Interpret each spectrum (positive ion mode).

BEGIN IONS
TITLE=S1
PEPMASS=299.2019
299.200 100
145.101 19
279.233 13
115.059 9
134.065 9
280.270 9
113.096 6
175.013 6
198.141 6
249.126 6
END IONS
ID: Best ion formula, uncertain: C20H27O2+. A better scan would help confirm this. RT = 4.7 min

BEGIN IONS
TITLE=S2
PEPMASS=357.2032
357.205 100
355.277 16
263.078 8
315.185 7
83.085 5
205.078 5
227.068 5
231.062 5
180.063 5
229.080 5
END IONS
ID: Best ion formula, uncertain: C20H30NaO4+. A better scan would help confirm this. RT = 4.8 min

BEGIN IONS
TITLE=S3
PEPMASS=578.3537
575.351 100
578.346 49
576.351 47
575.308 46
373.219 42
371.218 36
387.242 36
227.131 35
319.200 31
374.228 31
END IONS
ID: Ion formula C28H52NO11+; adduct and structure open. A better scan would help confirm this. RT = 4.8 min

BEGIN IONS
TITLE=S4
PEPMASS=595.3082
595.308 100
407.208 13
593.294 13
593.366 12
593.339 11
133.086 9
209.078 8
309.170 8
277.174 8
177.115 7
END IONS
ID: Best ion formula, uncertain: C29H48NaO11+. This ion alone may not settle the call. RT = 4.8 min

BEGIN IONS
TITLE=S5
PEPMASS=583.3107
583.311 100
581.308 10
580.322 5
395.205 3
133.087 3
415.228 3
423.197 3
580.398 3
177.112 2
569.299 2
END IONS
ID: Ion formula C28H48NaO11+; adduct and structure open. This ion alone may not settle the call. RT = 4.8 min

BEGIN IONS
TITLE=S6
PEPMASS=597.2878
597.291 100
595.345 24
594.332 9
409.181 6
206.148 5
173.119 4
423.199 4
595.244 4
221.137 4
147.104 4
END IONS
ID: Best ion formula, uncertain: C28H46NaO12+. A better scan would help confirm this. RT = 4.7 min

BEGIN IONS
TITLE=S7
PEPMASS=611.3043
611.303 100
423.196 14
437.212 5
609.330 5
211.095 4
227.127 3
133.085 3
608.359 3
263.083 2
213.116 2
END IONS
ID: Ion formula C29H48NaO12+; adduct and structure open. A better scan would help confirm this. RT = 4.9 min

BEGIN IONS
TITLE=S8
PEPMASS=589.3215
401.216 100 C20H33O8+
553.300 61 C29H45O10+ (2 H2O lost)
571.311 59 C29H47O11+ (H2O lost)
227.127 55 C12H19O4+
415.233 50 C21H35O8+
383.206 47 C20H31O7+
213.111 32
171.103 26
189.113 24 C9H17O4+
397.223 23 C21H33O7+
END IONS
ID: Best ion formula, uncertain: C29H49O12+. RT = 4.9 min

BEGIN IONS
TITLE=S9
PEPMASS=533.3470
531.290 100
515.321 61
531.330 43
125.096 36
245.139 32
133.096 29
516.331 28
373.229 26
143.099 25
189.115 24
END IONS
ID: Best ion formula, uncertain: C31H49O7+. RT = 4.7 min

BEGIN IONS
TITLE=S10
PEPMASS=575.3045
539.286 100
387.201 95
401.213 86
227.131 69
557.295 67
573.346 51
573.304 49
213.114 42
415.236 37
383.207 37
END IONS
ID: Best ion formula, uncertain: C28H47O12+. A better scan would help confirm this. RT = 4.7 min

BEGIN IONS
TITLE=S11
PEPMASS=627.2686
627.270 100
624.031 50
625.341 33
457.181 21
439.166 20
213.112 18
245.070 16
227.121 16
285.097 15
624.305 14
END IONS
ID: Best ion formula, uncertain: C36H39N2O8+. This ion alone may not settle the call. RT = 4.9 min

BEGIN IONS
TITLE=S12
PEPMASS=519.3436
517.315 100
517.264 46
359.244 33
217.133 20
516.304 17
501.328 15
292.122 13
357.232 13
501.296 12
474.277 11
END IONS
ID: Not annotated. RT = 4.8 min

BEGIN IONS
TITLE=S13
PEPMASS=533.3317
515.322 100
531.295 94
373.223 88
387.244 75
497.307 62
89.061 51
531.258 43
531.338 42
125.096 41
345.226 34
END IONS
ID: Best ion formula, uncertain: C27H49O10+. A better scan would help confirm this. RT = 4.7 min

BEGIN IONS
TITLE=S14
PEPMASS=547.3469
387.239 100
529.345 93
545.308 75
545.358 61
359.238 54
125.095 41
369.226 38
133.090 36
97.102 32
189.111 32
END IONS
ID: Best ion formula, uncertain: C28H51O10+. A better scan would help confirm this. RT = 4.9 min

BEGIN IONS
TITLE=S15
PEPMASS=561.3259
543.316 100 C28H47O10+ (H2O lost)
227.128 75 C12H19O4+
387.237 70 C20H35O7+
373.221 69 C19H33O7+
525.305 67 C28H45O9+ (2 H2O lost)
401.217 63 C20H33O8+
355.213 57 C19H31O6+
544.323 47 C28H48O10+•
559.322 37
125.096 32 C8H13O+
END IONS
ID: Best ion formula, uncertain: C28H49O11+. RT = 4.8 min
